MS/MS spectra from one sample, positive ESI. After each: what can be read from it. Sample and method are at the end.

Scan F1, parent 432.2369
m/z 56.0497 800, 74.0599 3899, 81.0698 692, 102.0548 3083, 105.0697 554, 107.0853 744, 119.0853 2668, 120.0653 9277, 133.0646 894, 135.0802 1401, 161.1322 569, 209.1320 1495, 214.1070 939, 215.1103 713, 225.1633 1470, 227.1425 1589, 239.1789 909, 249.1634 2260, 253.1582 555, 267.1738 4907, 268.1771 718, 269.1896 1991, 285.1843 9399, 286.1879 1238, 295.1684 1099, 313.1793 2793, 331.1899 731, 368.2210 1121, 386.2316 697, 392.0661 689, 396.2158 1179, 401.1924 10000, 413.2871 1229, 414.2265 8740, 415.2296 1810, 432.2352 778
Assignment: Composition C24H34NO6+; not identified further. Retention 330 s.
Peak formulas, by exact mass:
- m/z 56.0497 C3H6N+
- m/z 74.0599 C3H8NO+
- m/z 81.0698 C6H9+
- m/z 102.0548 C4H8NO2+
- m/z 105.0697 C8H9+
- m/z 107.0853 C8H11+
- m/z 119.0853 C9H11+
- m/z 120.0653 C4H10NO3+
- m/z 133.0646 C9H9O+
- m/z 135.0802 C9H11O+
- m/z 161.1322 C12H17+
- m/z 209.1320 C16H17+
- m/z 214.1070 C10H16NO4+
- m/z 225.1633 C17H21+
- m/z 227.1425 C16H19O+
- m/z 239.1789 C18H23+
- m/z 249.1634 C19H21+
- m/z 253.1582 C18H21O+
- m/z 267.1738 C19H23O+
- m/z 269.1896 C19H25O+
- m/z 285.1843 C19H25O2+
- m/z 295.1684 C20H23O2+
- m/z 313.1793 C20H25O3+
- m/z 331.1899 C20H27O4+
- m/z 368.2210 C23H30NO3+ loss of CH2O2 + H2O
- m/z 386.2316 C23H32NO4+ loss of CH2O2
- m/z 396.2158 C24H30NO4+ loss of 2 H2O
- m/z 414.2265 C24H32NO5+ loss of H2O
- m/z 432.2352 precursor

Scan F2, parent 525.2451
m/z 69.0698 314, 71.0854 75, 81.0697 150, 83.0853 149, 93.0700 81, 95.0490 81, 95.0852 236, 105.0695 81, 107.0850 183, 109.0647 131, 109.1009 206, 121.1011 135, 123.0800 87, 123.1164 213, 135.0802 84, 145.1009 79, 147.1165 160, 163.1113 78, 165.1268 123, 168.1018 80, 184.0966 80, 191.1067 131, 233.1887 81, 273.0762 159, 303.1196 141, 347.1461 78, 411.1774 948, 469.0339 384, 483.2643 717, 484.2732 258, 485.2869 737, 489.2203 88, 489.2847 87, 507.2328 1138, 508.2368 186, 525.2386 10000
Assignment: Fragments with one fitting formula: 168.1018 C9H14NO2+, 165.1268 C11H17O+, 163.1113 C11H15O+, 147.1165 C11H15+, 145.1009 C11H13+, 135.0802 C9H11O+, 123.1164 C9H15+, 123.0800 C8H11O+, 109.1009 C8H13+, 109.0647 C7H9O+, 107.0850 C8H11+, 105.0695 C8H9+, 95.0852 C7H11+, 95.0490 C6H7O+, 93.0700 C7H9+, 83.0853 C6H11+, 81.0697 C6H9+, 71.0854 C5H11+, 69.0698 C5H9+. No confident formula. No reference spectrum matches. Retention 327 s.

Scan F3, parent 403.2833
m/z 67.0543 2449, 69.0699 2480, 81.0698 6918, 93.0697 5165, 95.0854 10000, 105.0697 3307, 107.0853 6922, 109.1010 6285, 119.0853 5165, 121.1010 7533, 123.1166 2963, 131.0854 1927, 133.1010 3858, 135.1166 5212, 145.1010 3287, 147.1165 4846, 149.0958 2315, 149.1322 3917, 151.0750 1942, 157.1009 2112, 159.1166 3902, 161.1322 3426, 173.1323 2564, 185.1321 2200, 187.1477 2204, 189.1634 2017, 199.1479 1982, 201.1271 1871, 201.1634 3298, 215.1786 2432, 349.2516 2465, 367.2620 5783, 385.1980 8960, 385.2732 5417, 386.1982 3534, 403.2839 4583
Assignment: Tentatively terpestacin, CC1=CCC2(C)C(=O)C(O)=C(C(C)CO)C2CC=C(C)C(O)CCC(C)=CCC1 (C25H38O4, [M+H]+). Retention 334 s.
Structure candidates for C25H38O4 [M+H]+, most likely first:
- terpestacin, CC1=CCC2(C)C(=O)C(O)=C(C(C)CO)C2CC=C(C)C(O)CCC(C)=CCC1 0.51
- not listed 0.49
Peak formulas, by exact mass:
- m/z 67.0543 C5H7+
- m/z 69.0699 C5H9+
- m/z 81.0698 C6H9+
- m/z 93.0697 C7H9+
- m/z 95.0854 C7H11+
- m/z 105.0697 C8H9+
- m/z 107.0853 C8H11+
- m/z 109.1010 C8H13+
- m/z 119.0853 C9H11+
- m/z 123.1166 C9H15+
- m/z 131.0854 C10H11+
- m/z 133.1010 C10H13+
- m/z 135.1166 C10H15+
- m/z 145.1010 C11H13+
- m/z 147.1165 C11H15+
- m/z 149.0958 C10H13O+
- m/z 149.1322 C11H17+
- m/z 151.0750 C9H11O2+
- m/z 157.1009 C12H13+
- m/z 159.1166 C12H15+
- m/z 161.1322 C12H17+
- m/z 173.1323 C13H17+
- m/z 185.1321 C14H17+
- m/z 187.1477 C14H19+
- m/z 189.1634 C14H21+
- m/z 199.1479 C15H19+
- m/z 201.1271 C14H17O+
- m/z 201.1634 C15H21+
- m/z 215.1786 C16H23+
- m/z 349.2516 C25H33O+ loss of 3 H2O
- m/z 367.2620 C25H35O2+ loss of 2 H2O
- m/z 385.2732 C25H37O3+ loss of H2O
- m/z 403.2839 precursor

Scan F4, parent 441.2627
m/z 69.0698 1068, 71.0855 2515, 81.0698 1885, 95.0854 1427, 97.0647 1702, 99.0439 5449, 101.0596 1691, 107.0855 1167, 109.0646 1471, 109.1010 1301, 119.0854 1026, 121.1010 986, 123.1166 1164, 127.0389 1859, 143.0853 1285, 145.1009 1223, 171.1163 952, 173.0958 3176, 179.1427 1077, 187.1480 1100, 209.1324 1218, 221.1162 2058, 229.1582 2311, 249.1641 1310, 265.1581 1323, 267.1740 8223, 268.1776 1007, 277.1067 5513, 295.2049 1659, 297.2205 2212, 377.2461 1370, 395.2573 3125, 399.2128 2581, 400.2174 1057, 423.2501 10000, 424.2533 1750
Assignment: Composition C27H37O5+; not identified further. Retention 335 s.
Peak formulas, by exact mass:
- m/z 69.0698 C5H9+
- m/z 71.0855 C5H11+
- m/z 81.0698 C6H9+
- m/z 95.0854 C7H11+
- m/z 97.0647 C6H9O+
- m/z 99.0439 C5H7O2+
- m/z 101.0596 C5H9O2+
- m/z 107.0855 C8H11+
- m/z 109.0646 C7H9O+
- m/z 109.1010 C8H13+
- m/z 119.0854 C9H11+
- m/z 123.1166 C9H15+
- m/z 127.0389 C6H7O3+
- m/z 143.0853 C11H11+
- m/z 145.1009 C11H13+
- m/z 171.1163 C13H15+
- m/z 173.0958 C12H13O+
- m/z 179.1427 C12H19O+
- m/z 187.1480 C14H19+
- m/z 209.1324 C16H17+
- m/z 221.1162 C13H17O3+
- m/z 229.1582 C16H21O+
- m/z 249.1641 C19H21+
- m/z 265.1581 C19H21O+
- m/z 267.1740 C19H23O+
- m/z 277.1067 C15H17O5+
- m/z 295.2049 C21H27O+
- m/z 297.2205 C21H29O+
- m/z 377.2461 C26H33O2+ loss of CH2O2 + H2O
- m/z 395.2573 C26H35O3+ loss of CH2O2

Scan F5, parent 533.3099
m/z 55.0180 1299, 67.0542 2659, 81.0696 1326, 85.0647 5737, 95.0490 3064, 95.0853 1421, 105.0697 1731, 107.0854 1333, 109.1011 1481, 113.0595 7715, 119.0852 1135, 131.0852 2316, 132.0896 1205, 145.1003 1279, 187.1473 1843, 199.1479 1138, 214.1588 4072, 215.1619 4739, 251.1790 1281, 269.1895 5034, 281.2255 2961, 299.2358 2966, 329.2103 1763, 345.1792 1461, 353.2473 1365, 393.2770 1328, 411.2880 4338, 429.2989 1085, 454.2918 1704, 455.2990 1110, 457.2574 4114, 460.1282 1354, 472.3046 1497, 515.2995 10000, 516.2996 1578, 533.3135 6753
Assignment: Neutral losses: H2O to 515.2995, C6H12O6 to 353.2473. Fragments with one fitting formula: 131.0852 C10H11+, 119.0852 C9H11+, 113.0595 C6H9O2+, 109.1011 C8H13+, 107.0854 C8H11+, 105.0697 C8H9+, 95.0853 C7H11+, 95.0490 C6H7O+, 85.0647 C5H9O+, 81.0696 C6H9+, 67.0542 C5H7+, 55.0180 C3H3O+. No confident formula. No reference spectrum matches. Retention 336 s.

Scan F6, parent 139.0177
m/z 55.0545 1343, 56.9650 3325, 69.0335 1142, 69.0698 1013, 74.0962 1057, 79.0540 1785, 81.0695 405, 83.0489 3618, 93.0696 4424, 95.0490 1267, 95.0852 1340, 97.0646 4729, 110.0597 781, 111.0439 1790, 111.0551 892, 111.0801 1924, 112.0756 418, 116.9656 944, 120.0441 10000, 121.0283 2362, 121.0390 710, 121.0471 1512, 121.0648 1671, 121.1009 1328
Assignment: Reads as calcium adduct ion (CaC4H7N2O+). A better scan would help confirm this. Retention 330 s.

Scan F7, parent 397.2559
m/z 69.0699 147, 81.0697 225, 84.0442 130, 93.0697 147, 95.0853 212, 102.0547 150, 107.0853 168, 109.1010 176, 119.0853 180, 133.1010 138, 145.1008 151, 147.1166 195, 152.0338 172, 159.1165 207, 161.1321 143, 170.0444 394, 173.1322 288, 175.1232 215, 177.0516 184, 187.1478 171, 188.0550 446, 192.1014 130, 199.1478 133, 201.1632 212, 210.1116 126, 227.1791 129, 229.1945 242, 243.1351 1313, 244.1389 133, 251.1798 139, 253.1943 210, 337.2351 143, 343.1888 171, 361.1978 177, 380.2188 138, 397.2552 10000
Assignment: Neutral losses: C2H4O2 to 337.2351. Fragments with one fitting formula: 173.1322 C13H17+, 170.0444 C7H8NO4+, 161.1321 C12H17+, 159.1165 C12H15+, 147.1166 C11H15+, 145.1008 C11H13+, 133.1010 C10H13+, 119.0853 C9H11+, 109.1010 C8H13+, 107.0853 C8H11+, 102.0547 C4H8NO2+, 95.0853 C7H11+, 93.0697 C7H9+, 84.0442 C4H6NO+, 81.0697 C6H9+, 69.0699 C5H9+. No confident formula. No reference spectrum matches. Retention 326 s.

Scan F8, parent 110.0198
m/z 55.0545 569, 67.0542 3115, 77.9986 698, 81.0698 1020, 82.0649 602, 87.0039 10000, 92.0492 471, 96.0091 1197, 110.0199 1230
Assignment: No confident formula. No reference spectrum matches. Retention 326 s.

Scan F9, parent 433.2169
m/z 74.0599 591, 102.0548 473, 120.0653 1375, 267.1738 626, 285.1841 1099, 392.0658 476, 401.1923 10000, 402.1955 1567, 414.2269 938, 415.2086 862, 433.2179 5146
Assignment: Fragments with one fitting formula: 120.0653 C4H10NO3+, 74.0599 C3H8NO+. No confident formula. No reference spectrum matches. Retention 329 s.

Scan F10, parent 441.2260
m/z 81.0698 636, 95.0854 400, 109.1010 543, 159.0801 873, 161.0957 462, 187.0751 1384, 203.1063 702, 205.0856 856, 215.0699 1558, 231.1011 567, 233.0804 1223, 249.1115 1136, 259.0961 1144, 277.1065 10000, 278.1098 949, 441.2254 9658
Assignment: Likely formula C26H32O6 ([M+H]+, ion C26H33O6+). Retention 337 s.
Peak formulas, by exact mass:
- m/z 81.0698 C6H9+
- m/z 95.0854 C7H11+
- m/z 109.1010 C8H13+
- m/z 159.0801 C11H11O+
- m/z 161.0957 C11H13O+
- m/z 187.0751 C12H11O2+
- m/z 203.1063 C13H15O2+
- m/z 205.0856 C12H13O3+
- m/z 215.0699 C13H11O3+
- m/z 231.1011 C14H15O3+
- m/z 233.0804 C13H13O4+
- m/z 249.1115 C14H17O4+
- m/z 259.0961 C15H15O4+
- m/z 277.1065 C15H17O5+
- m/z 441.2254 precursor

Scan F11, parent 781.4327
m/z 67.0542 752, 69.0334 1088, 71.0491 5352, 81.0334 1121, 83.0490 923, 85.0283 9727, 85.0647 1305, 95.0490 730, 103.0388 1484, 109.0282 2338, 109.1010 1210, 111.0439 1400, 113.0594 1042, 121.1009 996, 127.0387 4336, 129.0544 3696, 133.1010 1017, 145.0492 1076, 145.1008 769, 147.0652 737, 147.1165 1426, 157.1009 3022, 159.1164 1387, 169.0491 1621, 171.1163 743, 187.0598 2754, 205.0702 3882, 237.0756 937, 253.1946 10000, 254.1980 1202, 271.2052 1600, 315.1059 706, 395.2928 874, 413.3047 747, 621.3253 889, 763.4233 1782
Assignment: Likely formula C41H64O14 ([M+H]+, ion C41H65O14+). Likely class: Steroids and steroid derivatives. Retention 339 s.
Peak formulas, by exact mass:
- m/z 67.0542 C5H7+
- m/z 69.0334 C4H5O+
- m/z 71.0491 C4H7O+
- m/z 81.0334 C5H5O+
- m/z 83.0490 C5H7O+
- m/z 85.0283 C4H5O2+
- m/z 85.0647 C5H9O+
- m/z 95.0490 C6H7O+
- m/z 103.0388 C4H7O3+
- m/z 109.0282 C6H5O2+
- m/z 109.1010 C8H13+
- m/z 111.0439 C6H7O2+
- m/z 113.0594 C6H9O2+
- m/z 127.0387 C6H7O3+
- m/z 129.0544 C6H9O3+
- m/z 133.1010 C10H13+
- m/z 145.0492 C6H9O4+
- m/z 145.1008 C11H13+
- m/z 147.0652 C6H11O4+
- m/z 147.1165 C11H15+
- m/z 157.1009 C12H13+
- m/z 159.1164 C12H15+
- m/z 169.0491 C8H9O4+
- m/z 171.1163 C13H15+
- m/z 187.0598 C8H11O5+
- m/z 205.0702 C8H13O6+
- m/z 237.0756 C12H13O5+
- m/z 253.1946 C19H25+
- m/z 271.2052 C19H27O+
- m/z 315.1059 C14H19O8+
- m/z 395.2928 C27H39O2+
- m/z 413.3047 C27H41O3+
- m/z 621.3253 C33H49O11+
- m/z 763.4233 C41H63O13+ loss of H2O

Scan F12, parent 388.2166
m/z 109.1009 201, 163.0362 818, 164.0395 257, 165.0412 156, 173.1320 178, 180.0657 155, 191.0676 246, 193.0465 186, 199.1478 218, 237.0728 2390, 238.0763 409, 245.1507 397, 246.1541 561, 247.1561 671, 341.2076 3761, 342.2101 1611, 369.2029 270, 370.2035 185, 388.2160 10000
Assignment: Ion formula probably C21H32NaO5+. What was isolated is the M+1 isotope of that ion. Retention 327 s.

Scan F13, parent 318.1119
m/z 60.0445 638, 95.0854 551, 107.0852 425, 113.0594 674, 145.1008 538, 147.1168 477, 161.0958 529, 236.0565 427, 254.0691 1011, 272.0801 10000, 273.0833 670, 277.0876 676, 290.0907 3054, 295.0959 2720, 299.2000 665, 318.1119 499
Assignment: Fragments with one fitting formula: 113.0594 C6H9O2+, 95.0854 C7H11+, 60.0445 C2H6NO+. No confident formula. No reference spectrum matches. Retention 333 s.

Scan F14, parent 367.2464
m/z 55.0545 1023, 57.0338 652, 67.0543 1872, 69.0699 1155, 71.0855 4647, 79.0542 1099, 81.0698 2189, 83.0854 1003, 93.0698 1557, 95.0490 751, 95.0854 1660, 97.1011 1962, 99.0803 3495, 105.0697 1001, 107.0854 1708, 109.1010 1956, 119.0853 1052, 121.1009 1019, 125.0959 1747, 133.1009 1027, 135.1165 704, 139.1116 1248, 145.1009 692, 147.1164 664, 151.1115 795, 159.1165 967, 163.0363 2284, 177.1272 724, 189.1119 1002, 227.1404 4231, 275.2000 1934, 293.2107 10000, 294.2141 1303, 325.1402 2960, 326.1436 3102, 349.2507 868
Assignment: Fragments with one fitting formula: 159.1165 C12H15+, 151.1115 C10H15O+, 147.1164 C11H15+, 145.1009 C11H13+, 139.1116 C9H15O+, 135.1165 C10H15+, 133.1009 C10H13+, 125.0959 C8H13O+, 119.0853 C9H11+, 109.1010 C8H13+, 107.0854 C8H11+, 105.0697 C8H9+, 99.0803 C6H11O+, 97.1011 C7H13+, 95.0854 C7H11+, 95.0490 C6H7O+, 93.0698 C7H9+, 83.0854 C6H11+, 81.0698 C6H9+, 79.0542 C6H7+, 71.0855 C5H11+, 69.0699 C5H9+, 67.0543 C5H7+, 57.0338 C3H5O+, 55.0545 C4H7+. No confident formula. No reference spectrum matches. Retention 338 s.

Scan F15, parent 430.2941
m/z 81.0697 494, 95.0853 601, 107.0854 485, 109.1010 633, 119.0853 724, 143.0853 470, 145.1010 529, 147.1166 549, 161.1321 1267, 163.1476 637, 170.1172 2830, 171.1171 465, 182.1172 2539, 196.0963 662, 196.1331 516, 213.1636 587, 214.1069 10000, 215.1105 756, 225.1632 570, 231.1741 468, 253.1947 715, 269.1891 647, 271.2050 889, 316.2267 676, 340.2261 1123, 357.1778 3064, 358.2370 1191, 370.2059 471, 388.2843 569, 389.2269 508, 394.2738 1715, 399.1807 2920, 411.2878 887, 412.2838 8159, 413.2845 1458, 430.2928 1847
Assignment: Likely CCC(C)c1c(O)c(C(=O)C2C3C(C)CC(C)CC3C=CC2C2(C)OC2C)c(O)n1C (C26H39NO4, [M+H]+). Retention 326 s.
Structure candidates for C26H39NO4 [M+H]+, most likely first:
- CCC(C)c1c(O)c(C(=O)C2C3C(C)CC(C)CC3C=CC2C2(C)OC2C)c(O)n1C 0.72
- C=C(C(C)O)C1C=CC2CC(C)CC(C)C2C1C(O)=C1C(=O)C(C(C)CC)N(C)C1=O 0.08
- CC1=CC2CC(C)CC(C)C2C(C(=O)C2=C(O)C(C(C)C)N(C)C2=O)C1C1(C)OC1C 0.03
- not listed 0.17
Peak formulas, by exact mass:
- m/z 81.0697 C6H9+
- m/z 95.0853 C7H11+
- m/z 107.0854 C8H11+
- m/z 109.1010 C8H13+
- m/z 119.0853 C9H11+
- m/z 143.0853 C11H11+
- m/z 145.1010 C11H13+
- m/z 147.1166 C11H15+
- m/z 161.1321 C12H17+
- m/z 163.1476 C12H19+
- m/z 170.1172 C9H16NO2+
- m/z 171.1171 C13H15+
- m/z 182.1172 C10H16NO2+
- m/z 196.0963 C10H14NO3+
- m/z 196.1331 C11H18NO2+
- m/z 213.1636 C16H21+
- m/z 214.1069 C10H16NO4+
- m/z 225.1632 C17H21+
- m/z 231.1741 C16H23O+
- m/z 253.1947 C19H25+
- m/z 269.1891 C19H25O+
- m/z 271.2050 C19H27O+
- m/z 316.2267 C20H30NO2+
- m/z 340.2261 C22H30NO2+ loss of C4H10O2
- m/z 358.2370 C22H32NO3+ loss of C4H8O
- m/z 388.2843 C24H38NO3+ loss of C2H2O
- m/z 394.2738 C26H36NO2+ loss of 2 H2O
- m/z 412.2838 C26H38NO3+ loss of H2O
- m/z 430.2928 precursor

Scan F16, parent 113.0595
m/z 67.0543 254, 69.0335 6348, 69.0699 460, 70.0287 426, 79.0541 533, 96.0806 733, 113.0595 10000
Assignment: Tentatively (Hydroxyethyl)methacrylate, C=C(C)C(=O)OCCO (C6H10O3, [M+H-H2O]+). Retention 334 s.
Structure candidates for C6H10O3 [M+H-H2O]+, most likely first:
- (Hydroxyethyl)methacrylate, C=C(C)C(=O)OCCO 0.67
- not listed 0.33
Peak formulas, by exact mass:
- m/z 67.0543 C5H7+ loss of CH2O2
- m/z 69.0335 C4H5O+ loss of C2H4O
- m/z 69.0699 C5H9+ loss of CO2
- m/z 113.0595 precursor

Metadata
Organism: Alternaria
Mass spectrometer: Q Exactive
Sample: time: 3 weeks; material: fungal culture extract; method: C18 reverse phase, positive ESI, Q Exactive; extract: ethyl acetate
Dataset: Chemical and Genetic Fungal Diversity
